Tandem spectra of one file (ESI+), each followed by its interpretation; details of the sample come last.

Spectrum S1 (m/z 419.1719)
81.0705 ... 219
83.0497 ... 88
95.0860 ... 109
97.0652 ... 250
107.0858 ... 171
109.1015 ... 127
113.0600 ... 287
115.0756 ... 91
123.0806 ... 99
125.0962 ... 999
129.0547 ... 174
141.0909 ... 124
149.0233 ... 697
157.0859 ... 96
Ranked ion formulas (unconfirmed): C22H27O8+ (score 0.25, explains 100%). By mass alone: 157.0859 C8H13O3+, 141.0909 C8H13O2+, 129.0547 C6H9O3+, 115.0756 C6H11O2+, 113.0600 C6H9O2+, 109.1015 C8H13+, 107.0858 C8H11+, 97.0652 C6H9O+, 95.0860 C7H11+, 83.0497 C5H7O+, 81.0705 C6H9+. Retention time: 221 s.

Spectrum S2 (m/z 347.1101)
81.0705 ... 121 C6H9+
89.0602 ... 76 C4H9O2+
99.0444 ... 60 C5H7O2+
107.0859 ... 253 C8H11+
113.0599 ... 89 C6H9O2+
123.0806 ... 73
125.0962 ... 714
129.0547 ... 128 C6H9O3+
149.0233 ... 947
181.0854 ... 64 C10H13O3+
199.0940 ... 608 C8H16NaO4+
200.0973 ... 72
207.0287 ... 410 C10H7O5+
347.1099 ... 999 precursor
Ion formula probably C16H20NaO7+. Estimated probability 0.66. Retention time: 201 s.
Possible structures for C16H20O7 [M+Na]+ (probability): 2-(5-carboxy-2-ethyl-4-hydroxypentoxy)carbonylbenzoic acid, CCC(COC(=O)c1ccccc1C(=O)O)CC(O)CC(=O)O, p=0.20; not listed, p=0.80

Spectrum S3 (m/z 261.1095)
85.0653 ... 72 C5H9O+
95.0496 ... 32 C6H7O+
95.0860 ... 22 C7H11+
97.0652 ... 53 C6H9O+
113.0600 ... 247 C6H9O2+
114.0632 ... 22
115.0392 ... 46 C5H7O3+
115.0756 ... 40 C6H11O2+
149.0233 ... 231
150.0268 ... 12
261.1095 ... 999 precursor
Ion formula probably C13H18NaO4+. Estimated probability 0.64. Retention time: 223 s.

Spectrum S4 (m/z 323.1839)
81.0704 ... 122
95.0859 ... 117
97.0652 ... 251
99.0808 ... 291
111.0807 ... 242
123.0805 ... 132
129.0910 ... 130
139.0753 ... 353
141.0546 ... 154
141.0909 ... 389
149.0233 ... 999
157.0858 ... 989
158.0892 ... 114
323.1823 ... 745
Ranked ion formulas (unconfirmed): C18H27O5+ (score 0.81, explains 93%). Under C18H27O5+: main product ions: 157.0858 C8H13O3+, 141.0909 C8H13O2+, 141.0546 C7H9O3+, 139.0753 C8H11O2+, 129.0910 C7H13O2+, 111.0807 C7H11O+, 99.0808 C6H11O+, 97.0652 C6H9O+, 95.0859 C7H11+, 81.0704 C6H9+. Retention time: 194 s.

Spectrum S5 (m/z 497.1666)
125.0598 ... 62 C7H9O2+
149.0234 ... 41
151.0390 ... 999 C8H7O3+
152.0423 ... 95
153.0545 ... 61 C8H9O3+
169.0495 ... 143 C8H9O4+
185.0808 ... 144 C9H13O4+
259.0574 ... 96
260.0608 ... 95
261.0672 ... 41
295.0811 ... 81 C14H15O7+
[M+H]+ of C23H28O12; a weak lead is COc1cc(C(=O)OCC2OC(Oc3cc(OC)c(OC)c(OC)c3)C(O)C(O)C2O)ccc1O or something close to it. Likely class: Tannins. Estimated probability 0.51. Retention time: 180 s.
Possible structures for C23H28O12 [M+H]+ (probability): COc1cc(C(=O)OCC2OC(Oc3cc(OC)c(OC)c(OC)c3)C(O)C(O)C2O)ccc1O, p=0.51; not listed, p=0.49

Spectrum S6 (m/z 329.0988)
81.0705 ... 125 C6H9+
95.0860 ... 85 C7H11+
107.0858 ... 214 C8H11+
123.0807 ... 80
125.0963 ... 137
149.0233 ... 999
150.0267 ... 193
163.0695 ... 184
167.1066 ... 96 C10H15O2+
181.0834 ... 959 C8H14NaO3+
182.0868 ... 106
209.1171 ... 95 C12H17O3+
227.1276 ... 96
329.0994 ... 727 precursor
Ion C16H18NaO6+, likely [M+Na]+ of C16H18O6; structure open. Estimated probability 0.86. Retention time: 218 s.

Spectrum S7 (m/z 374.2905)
97.0652 ... 964 C6H9O+
107.0859 ... 334 C8H11+
113.0600 ... 784 C6H9O2+
125.0962 ... 434
127.1118 ... 351 C8H15O+
137.0598 ... 379 C8H9O2+
149.0233 ... 999
155.1065 ... 334 C9H15O2+
191.0469 ... 463
193.1586 ... 491 C13H21O+
211.1691 ... 820 C13H23O2+
275.2003 ... 325 C18H27O2+ (loss of C2H13NO3)
293.2108 ... 785 C18H29O3+ (loss of C2H11NO2)
311.2212 ... 955 C18H31O4+ (loss of C2H9NO)
Ion formula probably C20H40NO5+. This ion alone may not settle the call. Estimated probability 0.68. Retention time: 202 s.

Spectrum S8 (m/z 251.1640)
85.0289 ... 224 C4H5O2+
85.0653 ... 284 C5H9O+
93.0703 ... 418 C7H9+
99.0444 ... 214 C5H7O2+
105.0702 ... 177 C8H9+
107.0858 ... 175 C8H11+
109.0650 ... 169 C7H9O+
123.0805 ... 260
125.0961 ... 259
133.1011 ... 324 C10H13+
149.0232 ... 999
151.1116 ... 234 C10H15O+
175.1116 ... 240 C12H15O+ (loss of C3H8O2)
251.1675 ... 254
Ion C15H23O3+, likely [M+H]+ of C15H22O3; structure open. Estimated probability 0.84. Retention time: 192 s.

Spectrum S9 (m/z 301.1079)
81.0705 ... 442 C6H9+
99.0809 ... 108 C6H11O+
109.1015 ... 44
113.0963 ... 102
135.0385 ... 95
135.0570 ... 76
137.0605 ... 95 C8H9O2+
149.0233 ... 999
150.0267 ... 88
153.0885 ... 76
189.0157 ... 400
190.0191 ... 46
301.1051 ... 302 precursor
Ion formula probably C17H17O5+. This scan alone may not settle the call. Estimated probability 0.64. Retention time: 225 s.

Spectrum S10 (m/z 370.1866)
81.0705 ... 334 C6H9+
97.0652 ... 92 C6H9O+
99.0445 ... 192 C5H7O2+
99.0808 ... 227 C6H11O+
107.0858 ... 87 C8H11+
109.0651 ... 95 C7H9O+
113.0599 ... 91 C6H9O2+
123.0807 ... 105
125.0961 ... 123
127.0755 ... 112 C7H11O2+
149.0233 ... 999
150.0267 ... 151
163.0390 ... 119 C9H7O3+
219.0656 ... 131
Ion formula probably C18H28NO7+. This scan alone may not settle the call. Estimated probability 0.73. Retention time: 201 s.

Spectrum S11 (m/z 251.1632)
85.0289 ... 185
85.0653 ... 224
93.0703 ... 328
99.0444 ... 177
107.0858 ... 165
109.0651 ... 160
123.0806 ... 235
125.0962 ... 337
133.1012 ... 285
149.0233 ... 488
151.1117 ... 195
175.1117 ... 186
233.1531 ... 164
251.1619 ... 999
Precursor loses H2O to 233.1531. By mass alone: 151.1117 C10H15O+, 133.1012 C10H13+, 109.0651 C7H9O+, 107.0858 C8H11+, 99.0444 C5H7O2+, 93.0703 C7H9+, 85.0653 C5H9O+, 85.0289 C4H5O2+. Retention time: 213 s.

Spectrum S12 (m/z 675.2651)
81.0341 ... 47 C5H5O+
125.0599 ... 41 C7H9O2+
137.0596 ... 115 C8H9O2+
151.0389 ... 999 C8H7O3+
152.0423 ... 90
163.0753 ... 55 C10H11O2+
165.0910 ... 44 C10H13O2+
169.0495 ... 124 C8H9O4+
181.0493 ... 46 C9H9O4+
313.0916 ... 91 C14H17O8+
[M+H]+ of C34H42O14; a weak lead is COc1cc(CC(CO)C(CO)Cc2ccc(OC3OC(COC(=O)c4ccc(O)c(OC)c4)C(O)C(O)C3O)c(OC)c2)ccc1O or something close to it. Estimated probability 0.52. Retention time: 194 s.
Possible structures for C34H42O14 [M+H]+ (probability): COc1cc(CC(CO)C(CO)Cc2ccc(OC3OC(COC(=O)c4ccc(O)c(OC)c4)C(O)C(O)C3O)c(OC)c2)ccc1O, p=0.41; not listed, p=0.59

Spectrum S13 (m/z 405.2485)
81.0704 ... 193 C6H9+
97.0652 ... 202 C6H9O+
97.1016 ... 505 C7H13+
107.0858 ... 229 C8H11+
113.0599 ... 317 C6H9O2+
115.0755 ... 173 C6H11O2+
125.0962 ... 999
143.1066 ... 171 C8H15O2+
149.0232 ... 468
189.1119 ... 539 C9H17O4+
217.1432 ... 411 C11H21O4+
227.1275 ... 247 C12H19O4+
245.1380 ... 373 C12H21O5+
387.2372 ... 325 C20H35O7+ (loss of H2O)
Ion formula probably C20H37O8+. Retention time: 229 s.

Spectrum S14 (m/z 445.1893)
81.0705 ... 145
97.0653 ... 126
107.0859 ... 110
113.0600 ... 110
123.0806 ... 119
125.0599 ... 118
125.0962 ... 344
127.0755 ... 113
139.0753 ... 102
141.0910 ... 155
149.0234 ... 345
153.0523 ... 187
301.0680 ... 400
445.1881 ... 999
By mass alone: 141.0910 C8H13O2+, 127.0755 C7H11O2+, 125.0599 C7H9O2+, 113.0600 C6H9O2+, 107.0859 C8H11+, 97.0653 C6H9O+, 81.0705 C6H9+. Retention time: 215 s.

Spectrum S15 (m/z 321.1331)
81.0704 ... 65 C6H9+
85.0653 ... 135 C5H9O+
89.0602 ... 136 C4H9O2+
93.0704 ... 67 C7H9+
95.0496 ... 56 C6H7O+
95.0860 ... 64 C7H11+
97.0652 ... 118 C6H9O+
109.0651 ... 72 C7H9O+
111.0808 ... 78 C7H11O+
139.0754 ... 210 C8H11O2+
149.0234 ... 999
150.0267 ... 56
157.0859 ... 299 C8H13O3+
219.0651 ... 213 C12H11O4+
Ion C17H21O6+, likely [M+H]+ of C17H20O6; structure open. Estimated probability 0.82. Retention time: 205 s.

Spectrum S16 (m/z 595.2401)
111.0443 ... 43 C6H7O2+
151.0389 ... 999 C8H7O3+
152.0422 ... 97
169.0494 ... 137 C8H9O4+
193.0858 ... 45 C11H13O3+
201.0432 ... 58
265.1432 ... 209 C15H21O4+
295.0810 ... 46 C14H15O7+
313.0914 ... 66 C14H17O8+
Ion formula probably C29H39O13+. Estimated probability 0.81. Retention time: 181 s.

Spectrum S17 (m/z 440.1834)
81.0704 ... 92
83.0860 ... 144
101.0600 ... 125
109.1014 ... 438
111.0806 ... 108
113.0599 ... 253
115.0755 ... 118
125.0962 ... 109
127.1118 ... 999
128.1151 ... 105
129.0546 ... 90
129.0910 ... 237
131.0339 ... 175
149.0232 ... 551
Ranked ion formulas (unconfirmed): C21H31NO7P+ (score 0.22, explains 96%). By mass alone: 129.0910 C7H13O2+, 129.0546 C6H9O3+, 127.1118 C8H15O+, 115.0755 C6H11O2+, 113.0599 C6H9O2+, 111.0806 C7H11O+, 109.1014 C8H13+, 101.0600 C5H9O2+, 83.0860 C6H11+, 81.0704 C6H9+. Retention time: 237 s.

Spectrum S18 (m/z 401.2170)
83.0861 ... 844 C6H11+
97.0652 ... 609 C6H9O+
97.1016 ... 539 C7H13+
109.1015 ... 314 C8H13+
111.0807 ... 496 C7H11O+
113.0600 ... 441 C6H9O2+
125.0599 ... 491 C7H9O2+
125.0962 ... 875
149.0233 ... 999
175.0965 ... 497 C8H15O4+
189.1120 ... 424 C9H17O4+
227.1275 ... 260 C12H19O4+
259.0574 ... 851
401.2181 ... 471 precursor
Ion formula probably C20H33O8+. This scan alone may not settle the call. Estimated probability 0.89. Retention time: 227 s.

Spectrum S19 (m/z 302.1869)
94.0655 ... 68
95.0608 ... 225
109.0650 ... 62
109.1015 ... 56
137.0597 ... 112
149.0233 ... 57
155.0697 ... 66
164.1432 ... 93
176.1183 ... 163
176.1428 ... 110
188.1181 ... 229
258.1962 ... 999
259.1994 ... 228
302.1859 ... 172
Ranked ion formulas (unconfirmed): C17H24N3O2+ (score 0.63, explains 79%). The first would be C17H23N3O2 as [M+H]+. Under C17H24N3O2+: peaks explained: 258.1962 C16H24N3+, 188.1181 C11H14N3+, 176.1428 C12H18N+, 176.1183 C10H14N3+, 164.1432 C11H18N+, 137.0597 C8H9O2+, 109.1015 C8H13+, 109.0650 C7H9O+, 95.0608 C5H7N2+, 94.0655 C6H8N+. Precursor loses CO2 to 258.1962. Retention time: 195 s.

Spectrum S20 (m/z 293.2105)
81.0704 ... 102 C6H9+
85.0653 ... 86 C5H9O+
105.0702 ... 77 C8H9+
107.0858 ... 142 C8H11+
109.1015 ... 240 C8H13+
123.0806 ... 112
125.0962 ... 98
127.0755 ... 107 C7H11O2+
127.1118 ... 479 C8H15O+
149.0233 ... 999
150.0266 ... 106
155.1065 ... 84 C9H15O2+
193.1586 ... 96 C13H21O+
209.1171 ... 250 C12H17O3+ (loss of C6H12)
The ion is C18H29O3+. Estimated probability 1.00. Retention time: 204 s.

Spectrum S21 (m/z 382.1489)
89.0602 ... 123 C4H9O2+
99.0444 ... 147 C5H7O2+
101.0601 ... 164 C5H9O2+
109.1015 ... 128 C8H13+
111.0443 ... 233 C6H7O2+
113.0599 ... 96 C6H9O2+
125.0961 ... 95
127.1118 ... 210 C8H15O+
129.0547 ... 618 C6H9O3+
141.0908 ... 95 C8H13O2+
149.0233 ... 999
207.0286 ... 147 C10H7O5+
219.0650 ... 780 C12H11O4+
220.0684 ... 104
Ion formula probably C18H24NO8+. Estimated probability 0.71. Retention time: 221 s.

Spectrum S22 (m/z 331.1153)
111.0419 ... 50 C4H8NaO2+
125.0961 ... 97
137.0596 ... 52 C8H9O2+
143.1066 ... 119 C8H15O2+
149.0232 ... 130
183.0990 ... 185 C8H16NaO3+
189.0157 ... 523 C8H6NaO4+
190.0190 ... 56
209.1170 ... 93 C12H17O3+
251.1637 ... 50
257.0419 ... 50 C12H10NaO5+ (loss of C4H10O)
259.0574 ... 648 C12H12NaO5+ (loss of C4H8O)
260.0609 ... 110
331.1150 ... 999 precursor
Ion C16H20NaO6+, likely [M+Na]+ of C16H20O6; structure open. Estimated probability 0.89. Retention time: 209 s.
Possible structures for C16H20O6 [M+Na]+ (probability): CCCC(O)C(CC)C1(O)OC(=O)c2ccc(cc2)C(=O)O1, p=0.05; CC(C)C(O)C(C)(C)C1(O)OC(=O)c2ccccc2C(=O)O1, p=0.04; Mono-(2-ethyl-5-carboxypentyl) phthalate, CCC(CCCC(=O)O)COC(=O)c1ccccc1C(=O)O, p=0.04; not listed, p=0.87

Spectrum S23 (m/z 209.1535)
93.0703 ... 293 C7H9+
99.0444 ... 452 C5H7O2+
99.0808 ... 275 C6H11O+
105.0338 ... 389 C7H5O+
107.0858 ... 225 C8H11+
109.0650 ... 256 C7H9O+
109.1014 ... 319 C8H13+
123.0806 ... 205
133.1012 ... 257 C10H13+ (loss of C3H8O2)
149.0597 ... 771
151.1117 ... 233 C10H15O+ (loss of C3H6O)
153.0909 ... 461 C9H13O2+ (loss of C4H8)
165.1273 ... 999 C11H17O+ (loss of C2H4O)
209.1534 ... 551 precursor
Ion C13H21O2+, likely [M+H]+ of C13H20O2; structure open. Estimated probability 0.87. Retention time: 188 s.

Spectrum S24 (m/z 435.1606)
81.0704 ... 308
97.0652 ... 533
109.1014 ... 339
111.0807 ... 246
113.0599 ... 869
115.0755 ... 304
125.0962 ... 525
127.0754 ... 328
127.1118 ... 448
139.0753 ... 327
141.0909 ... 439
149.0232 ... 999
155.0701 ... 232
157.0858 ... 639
Ranked ion formulas (unconfirmed): C17H27N2O11+ (score 0.84, explains 100%). The first would be C17H26N2O11 as [M+H]+. Under C17H27N2O11+: fragment formulas: 157.0858 C8H13O3+, 155.0701 C8H11O3+, 141.0909 C8H13O2+, 139.0753 C8H11O2+, 127.1118 C8H15O+, 127.0754 C7H11O2+, 115.0755 C6H11O2+, 113.0599 C6H9O2+, 111.0807 C7H11O+, 109.1014 C8H13+, 97.0652 C6H9O+, 81.0704 C6H9+. Retention time: 237 s.

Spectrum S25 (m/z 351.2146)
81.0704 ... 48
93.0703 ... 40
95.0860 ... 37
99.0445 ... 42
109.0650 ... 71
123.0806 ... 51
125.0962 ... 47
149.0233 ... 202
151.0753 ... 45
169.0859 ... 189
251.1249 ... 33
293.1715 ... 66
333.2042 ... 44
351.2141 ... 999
Ranked ion formulas (unconfirmed): C18H32NaO5+ (score 0.30, explains 100%). Precursor loses H2O to 333.2042. By mass alone: 109.0650 C7H9O+, 99.0445 C5H7O2+, 95.0860 C7H11+, 93.0703 C7H9+, 81.0704 C6H9+. Retention time: 181 s.

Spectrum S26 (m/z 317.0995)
81.0705 ... 38 C6H9+
83.0497 ... 34 C5H7O+
93.0704 ... 32 C7H9+
95.0496 ... 31 C6H7O+
95.0860 ... 34 C7H11+
111.0444 ... 70 C6H7O2+
113.0600 ... 57 C6H9O2+
149.0233 ... 125
151.0739 ... 30 C7H12NaO2+
169.0835 ... 642 C7H14NaO3+
170.0869 ... 55
171.0053 ... 46
189.0157 ... 63 C8H6NaO4+
317.0993 ... 999 precursor
Ion formula probably C15H18NaO6+. Estimated probability 0.90. Retention time: 214 s.
Possible structures for C15H18O6 [M+Na]+ (probability): 2-(4-carboxy-2-ethylbutoxy)carbonylbenzoic acid, CCC(CCC(=O)O)COC(=O)c1ccccc1C(=O)O, p=0.14; 2-(2-methoxycarbonyl-2-methylbutoxy)carbonylbenzoic acid, CCC(C)(COC(=O)c1ccccc1C(=O)O)C(=O)OC, p=0.05; 2-(6-carboxyhexoxycarbonyl)benzoic acid, O=C(O)CCCCCCOC(=O)c1ccccc1C(=O)O, p=0.05; 2-(5-carboxyhexoxycarbonyl)benzoic acid, CC(CCCCOC(=O)c1ccccc1C(=O)O)C(=O)O, p=0.04; not listed, p=0.72

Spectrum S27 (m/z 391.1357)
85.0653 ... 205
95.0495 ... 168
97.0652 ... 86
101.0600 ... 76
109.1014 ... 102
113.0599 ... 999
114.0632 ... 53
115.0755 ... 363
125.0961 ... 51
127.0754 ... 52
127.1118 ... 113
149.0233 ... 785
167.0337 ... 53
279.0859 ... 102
Ranked ion formulas (unconfirmed): C15H23N2O10+ (score 0.28, explains 97%); C18H24NaO8+ (score 0.17, explains 94%). By mass alone: 127.1118 C8H15O+, 127.0754 C7H11O2+, 115.0755 C6H11O2+, 113.0599 C6H9O2+, 109.1014 C8H13+, 101.0600 C5H9O2+, 97.0652 C6H9O+, 95.0495 C6H7O+, 85.0653 C5H9O+. Retention time: 222 s.

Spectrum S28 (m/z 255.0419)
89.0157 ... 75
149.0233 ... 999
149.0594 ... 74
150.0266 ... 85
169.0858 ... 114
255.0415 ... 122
Ranked ion formulas (unconfirmed): C11H12O5P+ (score 0.61, explains 69%); C12H12ClO4+ (score 0.21, explains 69%). The first would be C11H11O5P as [M+H]+. Retention time: 189 s.

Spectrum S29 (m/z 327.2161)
81.0705 ... 320 C6H9+
85.0653 ... 314 C5H9O+
93.0704 ... 292 C7H9+
97.0652 ... 333 C6H9O+
99.0445 ... 419 C5H7O2+
107.0859 ... 469 C8H11+
109.0651 ... 404 C7H9O+
125.0962 ... 532
127.0754 ... 462 C7H11O2+
127.1118 ... 292 C8H15O+
143.0703 ... 681 C7H11O3+
144.0736 ... 393
145.0878 ... 284
149.0233 ... 999
Ion C18H31O5+, likely [M+H]+ of C18H30O5; structure open. Estimated probability 0.89. Retention time: 183 s.

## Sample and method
Organism listed for the study: Bike
Instrument: Q Exactive
Preparation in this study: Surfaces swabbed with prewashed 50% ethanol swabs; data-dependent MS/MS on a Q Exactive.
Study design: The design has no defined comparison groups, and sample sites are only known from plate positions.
Material: swab of bike, helmet or lock surface
Setting: bike and helmet surfaces
Extract: 50% ethanol swab
Project: Wide MS Course Human Habitat Group 1
